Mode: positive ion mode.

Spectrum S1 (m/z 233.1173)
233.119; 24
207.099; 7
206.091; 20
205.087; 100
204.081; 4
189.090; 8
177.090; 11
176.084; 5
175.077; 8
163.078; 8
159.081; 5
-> Ion C14H17O3+, likely [M+H]+ of C14H16O3; structure open. Confidence 0.76. RT 3.4 min.
Candidates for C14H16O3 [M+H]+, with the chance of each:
- Spiciferone A, CCC1(C)C(=O)C=Cc2c1oc(C)c(C)c2=O (0.20)
- C=CCc1c(O)c(C(C)=O)cc2c1OCCC2 (0.03)
- not listed (0.77)
Annotated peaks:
- m/z 233.119 C14H17O3+ (precursor)
- m/z 207.099 C12H15O3+ (loss of C2H2)
- m/z 205.087 C12H13O3+ (loss of C2H4)
- m/z 189.090 C12H13O2+ (loss of C2H4O)
- m/z 177.090 C11H13O2+ (loss of C3H4O)
- m/z 175.077 C11H11O2+ (loss of C3H6O)
- m/z 159.081 C11H11O+ (loss of C3H6O2)

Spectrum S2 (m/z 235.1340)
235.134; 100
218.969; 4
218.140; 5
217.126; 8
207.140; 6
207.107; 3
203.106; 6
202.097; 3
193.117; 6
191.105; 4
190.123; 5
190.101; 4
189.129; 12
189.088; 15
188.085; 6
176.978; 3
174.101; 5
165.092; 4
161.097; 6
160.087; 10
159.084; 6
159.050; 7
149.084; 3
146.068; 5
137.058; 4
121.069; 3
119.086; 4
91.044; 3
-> Tentative composition C14H19O3+. RT 2.8 min.

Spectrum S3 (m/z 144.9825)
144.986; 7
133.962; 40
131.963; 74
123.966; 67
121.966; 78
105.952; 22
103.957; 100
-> Reads as inorganic or metal-containing ion. Confidence 0.80. RT 8.5 min.

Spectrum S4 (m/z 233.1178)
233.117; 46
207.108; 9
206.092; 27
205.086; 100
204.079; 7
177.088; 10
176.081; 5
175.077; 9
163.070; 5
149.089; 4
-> Tentative composition C14H17O3+. Confidence 0.54. RT 3.5 min.
Candidates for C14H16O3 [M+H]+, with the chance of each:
- Spiciferone A, CCC1(C)C(=O)C=Cc2c1oc(C)c(C)c2=O (0.08)
- 7-ethyl-3,4,7-trimethylisochromene-6,8-dione, CCC1(C)C(=O)C=C2C(=COC(C)=C2C)C1=O (0.04)
- not listed (0.88)
Annotated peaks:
- m/z 233.117 C14H17O3+ (precursor)
- m/z 205.086 C12H13O3+ (loss of C2H4)

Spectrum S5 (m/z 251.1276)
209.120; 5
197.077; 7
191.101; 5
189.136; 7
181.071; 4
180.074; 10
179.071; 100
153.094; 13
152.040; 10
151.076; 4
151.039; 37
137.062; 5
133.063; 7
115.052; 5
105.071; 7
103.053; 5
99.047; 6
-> Candidate ion formulas, none certain: C14H19O4+, score 0.64. The first would be C14H18O4 as [M+H]+. Assuming C14H19O4+: assigned ions: 179.071 C10H11O3+, 151.076 C9H11O2+, 151.039 C8H7O3+, 105.071 C8H9+, 103.053 C8H7+. RT 3.2 min.

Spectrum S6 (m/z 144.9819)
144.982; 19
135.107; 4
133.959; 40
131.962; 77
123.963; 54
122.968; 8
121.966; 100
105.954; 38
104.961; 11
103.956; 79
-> Reads as inorganic or metal-containing ion. Confidence 0.80. RT 9.0 min.

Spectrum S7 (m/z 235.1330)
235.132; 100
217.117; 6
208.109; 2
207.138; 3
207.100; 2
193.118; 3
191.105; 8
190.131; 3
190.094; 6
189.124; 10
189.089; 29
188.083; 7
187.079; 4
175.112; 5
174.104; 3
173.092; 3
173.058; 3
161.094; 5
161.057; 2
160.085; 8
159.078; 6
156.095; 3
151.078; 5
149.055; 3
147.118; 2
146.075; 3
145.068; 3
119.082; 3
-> Composition C14H19O3+; not identified further. RT 2.9 min.

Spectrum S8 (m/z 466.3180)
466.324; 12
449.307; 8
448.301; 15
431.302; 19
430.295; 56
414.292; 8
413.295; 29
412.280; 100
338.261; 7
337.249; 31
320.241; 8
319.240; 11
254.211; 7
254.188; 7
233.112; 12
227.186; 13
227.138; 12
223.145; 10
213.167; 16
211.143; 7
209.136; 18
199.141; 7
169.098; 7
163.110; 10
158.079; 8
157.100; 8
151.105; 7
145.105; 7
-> [M+H]+ of C26H43NO6; best candidate, uncertain: glycocholic acid, CC(CCC(=O)NCC(=O)O)C1CCC2C3C(O)CC4CC(O)CCC4(C)C3CC(O)C12C. Confidence 0.67. RT 3.5 min.
Candidates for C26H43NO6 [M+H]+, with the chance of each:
- glycocholic acid, CC(CCC(=O)NCC(=O)O)C1CCC2C3C(O)CC4CC(O)CCC4(C)C3CC(O)C12C (0.67)
- not listed (0.33)
Annotated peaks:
- m/z 448.301 C26H42NO5+ (loss of H2O)
- m/z 430.295 C26H40NO4+ (loss of 2 H2O)
- m/z 337.249 C24H33O+
- m/z 320.241 C16H34NO5+
- m/z 319.240 C24H31+
- m/z 254.211 C15H28NO2+
- m/z 209.136 C9H21O5+
- m/z 157.100 C12H13+

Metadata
Organism listed for the study: Fungi
Mass spectrometer: maXis
Study design: A collection of fungal isolates from varied environments profiled by LC-MS on a maXis instrument for the GNPS platform.
Method: maXis
Title: Fungi Collection
Keywords: Fungi
